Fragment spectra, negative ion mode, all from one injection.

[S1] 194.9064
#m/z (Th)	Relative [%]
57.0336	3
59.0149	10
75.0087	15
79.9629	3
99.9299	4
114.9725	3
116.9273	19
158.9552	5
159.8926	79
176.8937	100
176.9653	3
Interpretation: Reads as inorganic or metal-containing ion. Confidence 0.80. The spectrum may be mixed. It comes off at 5.8 min. CE 30.

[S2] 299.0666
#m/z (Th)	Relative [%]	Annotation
59.0112	100
89.0232	14	C3H5O3-
150.0172	35	C5H5NNaO3- loss of C5H11NO2S
173.0123	76
217.0126	85	C6H10NaO5S- loss of C4H6N2
223.0145	22	C7H8N2NaO3S- loss of C3H8O2
Interpretation: Tentative composition C10H16N2NaO5S-. This ion alone may not settle the call. Confidence 0.70. It comes off at 5.9 min. CE 30.

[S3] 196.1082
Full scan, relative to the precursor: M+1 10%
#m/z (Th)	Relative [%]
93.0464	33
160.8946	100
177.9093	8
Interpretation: The ion is C9H14N3O2-. A better scan would help confirm this. Much of the strong signal is not assigned to this ion. It comes off at 5.9 min. CE 30.

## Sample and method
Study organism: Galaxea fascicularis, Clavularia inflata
Instrument: ABI Sciex 6600 TripleTOF
Time: 72 h
Treatment: heat stress (33 °C)
Material: whole coral holobiont
Method: HILIC, negative mode
Run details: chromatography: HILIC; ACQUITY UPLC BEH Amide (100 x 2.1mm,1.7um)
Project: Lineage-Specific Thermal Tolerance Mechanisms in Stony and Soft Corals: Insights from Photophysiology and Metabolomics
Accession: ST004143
